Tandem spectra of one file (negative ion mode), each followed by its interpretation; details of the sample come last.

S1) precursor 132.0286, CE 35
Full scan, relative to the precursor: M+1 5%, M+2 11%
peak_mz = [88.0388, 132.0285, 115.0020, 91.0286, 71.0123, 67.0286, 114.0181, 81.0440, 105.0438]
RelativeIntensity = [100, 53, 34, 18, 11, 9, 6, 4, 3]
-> Mass differences fit NH3 to 115.0020, CO2 to 88.0388. No formula scored well. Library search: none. tR 483 s.

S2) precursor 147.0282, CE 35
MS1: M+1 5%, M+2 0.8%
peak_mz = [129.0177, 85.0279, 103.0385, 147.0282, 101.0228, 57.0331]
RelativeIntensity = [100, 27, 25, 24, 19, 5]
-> Ion formula probably C5H7O5-. Another ion of the same compound would help confirm this. tR 486 s.

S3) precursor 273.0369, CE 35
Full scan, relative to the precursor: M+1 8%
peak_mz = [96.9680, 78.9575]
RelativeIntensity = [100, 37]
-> Likely formula C7H15O9P ([M-H]-, ion C7H14O9P-). Much of the strong signal is not assigned to this ion. tR 487 s.

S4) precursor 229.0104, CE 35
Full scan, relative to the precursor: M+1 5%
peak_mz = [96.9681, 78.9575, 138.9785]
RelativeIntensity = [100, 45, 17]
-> Ion formula C5H10O8P-; adduct and structure open. A better scan would help confirm this. Much of the strong signal is not assigned to this ion. tR 490 s.

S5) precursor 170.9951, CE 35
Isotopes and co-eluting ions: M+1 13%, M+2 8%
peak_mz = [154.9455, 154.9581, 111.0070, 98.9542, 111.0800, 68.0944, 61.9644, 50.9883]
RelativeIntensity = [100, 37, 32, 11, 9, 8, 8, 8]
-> Reads as inorganic or metal-containing ion. (p = 0.80). tR 493 s.

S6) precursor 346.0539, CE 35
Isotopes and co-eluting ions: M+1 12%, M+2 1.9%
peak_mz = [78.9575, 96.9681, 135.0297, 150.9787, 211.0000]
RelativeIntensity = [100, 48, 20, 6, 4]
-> Ion formula probably C10H13N5O7P-. A better scan would help confirm this. Much of the strong signal is not assigned to this ion. tR 497 s.

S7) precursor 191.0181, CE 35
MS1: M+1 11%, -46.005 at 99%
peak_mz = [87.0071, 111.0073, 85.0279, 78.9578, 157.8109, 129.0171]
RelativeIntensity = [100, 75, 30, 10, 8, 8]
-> Ion formula C6H7O7-; adduct and structure open. A better scan would help confirm this. Much of the strong signal is not assigned to this ion. tR 500 s.

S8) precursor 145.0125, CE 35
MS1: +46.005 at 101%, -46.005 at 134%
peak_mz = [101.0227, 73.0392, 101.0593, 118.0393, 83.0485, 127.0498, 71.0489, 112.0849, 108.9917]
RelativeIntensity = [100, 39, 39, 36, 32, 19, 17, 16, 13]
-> Mass differences fit 2 H2O to 108.9917, CO2 to 101.0227. No formula scored well. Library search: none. tR 500 s.

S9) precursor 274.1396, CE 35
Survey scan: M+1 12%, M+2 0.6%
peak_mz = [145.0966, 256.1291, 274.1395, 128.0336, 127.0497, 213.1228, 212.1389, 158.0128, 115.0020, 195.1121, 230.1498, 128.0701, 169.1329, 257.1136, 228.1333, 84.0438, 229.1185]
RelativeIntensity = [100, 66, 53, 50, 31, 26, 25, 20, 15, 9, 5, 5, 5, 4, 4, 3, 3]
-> Ion formula probably C11H20N3O5-. The call may need more than this one scan. tR 506 s.

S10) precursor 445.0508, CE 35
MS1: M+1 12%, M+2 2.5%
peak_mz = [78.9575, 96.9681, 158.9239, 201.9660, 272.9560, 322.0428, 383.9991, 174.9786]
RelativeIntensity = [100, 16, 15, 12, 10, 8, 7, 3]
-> [M-H]- of C11H20N4O11P2, probably Cdp-ethanolamine, NCCOP(=O)(O)OP(=O)(O)OCC1OC(n2ccc(N)nc2=O)C(O)C1O. Much of the strong signal is not assigned to this ion. tR 510 s.

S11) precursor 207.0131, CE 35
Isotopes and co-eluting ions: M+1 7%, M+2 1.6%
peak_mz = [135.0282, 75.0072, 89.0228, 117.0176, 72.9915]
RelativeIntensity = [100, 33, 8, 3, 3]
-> Ion formula probably C6H7O8-. A better scan would help confirm this. Much of the strong signal is not assigned to this ion. tR 510 s.

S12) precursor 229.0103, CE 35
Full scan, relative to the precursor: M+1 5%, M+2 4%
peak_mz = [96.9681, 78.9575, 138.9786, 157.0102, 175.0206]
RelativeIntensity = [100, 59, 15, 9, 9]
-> Ion formula C5H10O8P-; adduct and structure open. A better scan would help confirm this. Much of the strong signal is not assigned to this ion. tR 513 s.

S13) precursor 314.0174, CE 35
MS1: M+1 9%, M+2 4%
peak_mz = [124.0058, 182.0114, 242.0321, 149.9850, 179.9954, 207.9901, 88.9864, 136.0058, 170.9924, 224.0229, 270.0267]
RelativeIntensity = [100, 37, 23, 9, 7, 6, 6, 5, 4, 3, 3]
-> Ion formula C8H12NO10S-; adduct and structure open. Much of the strong signal is not assigned to this ion. tR 513 s.

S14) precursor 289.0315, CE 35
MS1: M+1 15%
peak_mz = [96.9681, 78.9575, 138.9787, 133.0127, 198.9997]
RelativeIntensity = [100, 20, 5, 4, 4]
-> Ion formula C7H14O10P-; adduct and structure open. A better scan would help confirm this. Much of the strong signal is not assigned to this ion. tR 516 s.

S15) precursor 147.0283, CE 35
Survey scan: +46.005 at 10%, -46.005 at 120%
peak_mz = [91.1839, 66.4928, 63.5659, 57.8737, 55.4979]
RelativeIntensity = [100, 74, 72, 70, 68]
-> Ion formula probably C5H7O5-. A better scan would help confirm this. Much of the strong signal is not assigned to this ion. tR 516 s.

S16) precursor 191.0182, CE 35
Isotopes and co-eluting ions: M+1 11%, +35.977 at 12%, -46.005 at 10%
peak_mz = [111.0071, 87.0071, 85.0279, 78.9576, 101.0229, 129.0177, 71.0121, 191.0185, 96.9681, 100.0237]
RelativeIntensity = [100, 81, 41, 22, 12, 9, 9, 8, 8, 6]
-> Ion formula probably C6H7O7-. A better scan would help confirm this. Much of the strong signal is not assigned to this ion. tR 530 s.

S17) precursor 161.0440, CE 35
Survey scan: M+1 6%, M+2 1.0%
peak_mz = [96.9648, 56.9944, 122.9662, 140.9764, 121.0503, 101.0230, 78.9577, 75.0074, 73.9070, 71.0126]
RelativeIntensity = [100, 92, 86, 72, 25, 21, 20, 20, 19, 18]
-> Ion formula probably C6H9O5-. A better scan would help confirm this. Much of the strong signal is not assigned to this ion. tR 533 s.

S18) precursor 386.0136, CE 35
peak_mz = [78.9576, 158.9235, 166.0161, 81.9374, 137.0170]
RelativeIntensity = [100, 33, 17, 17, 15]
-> Ion formula probably C9H14N3O10P2-. tR 536 s.

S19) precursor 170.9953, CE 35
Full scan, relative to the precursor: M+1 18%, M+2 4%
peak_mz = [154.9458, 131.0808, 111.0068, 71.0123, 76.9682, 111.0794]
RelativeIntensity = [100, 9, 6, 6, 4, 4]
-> Reads as inorganic or metal-containing ion. (p = 0.80). tR 536 s.

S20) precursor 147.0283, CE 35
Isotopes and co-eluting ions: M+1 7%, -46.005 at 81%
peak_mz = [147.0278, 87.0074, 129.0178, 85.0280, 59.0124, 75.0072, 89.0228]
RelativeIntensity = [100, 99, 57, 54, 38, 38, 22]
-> Mass differences fit H2O to 129.0178, C2H4O2 to 87.0074. No formula scored well. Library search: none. tR 543 s.

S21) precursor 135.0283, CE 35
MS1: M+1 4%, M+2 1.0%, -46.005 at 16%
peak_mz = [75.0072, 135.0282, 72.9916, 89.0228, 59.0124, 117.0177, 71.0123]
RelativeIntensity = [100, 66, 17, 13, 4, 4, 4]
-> Mass differences fit CH2O2 to 89.0228, C2H4O2 to 75.0072. No formula scored well. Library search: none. tR 546 s.

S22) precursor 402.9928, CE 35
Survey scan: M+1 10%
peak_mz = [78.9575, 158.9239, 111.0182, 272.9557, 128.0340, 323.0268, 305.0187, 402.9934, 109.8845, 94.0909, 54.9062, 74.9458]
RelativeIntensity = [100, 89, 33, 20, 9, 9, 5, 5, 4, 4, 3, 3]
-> [M-H]- of C9H14N2O12P2, probably Uridine 5'-diphosphate, O=c1ccn(C2OC(COP(=O)(O)OP(=O)(O)O)C(O)C2O)c(=O)[nH]1. Much of the strong signal is not assigned to this ion. tR 546 s.

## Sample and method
Organism: Mus musculus
MS platform: Thermo Q Exactive Orbitrap
Sample metadata: method: HILIC, polarity switching, 13C-glucose tracing; material: placenta; genotype: wild type; chromatography: HILIC; SeQuant ZIC-HILIC (150 x 2.1mm,5um)
Dataset: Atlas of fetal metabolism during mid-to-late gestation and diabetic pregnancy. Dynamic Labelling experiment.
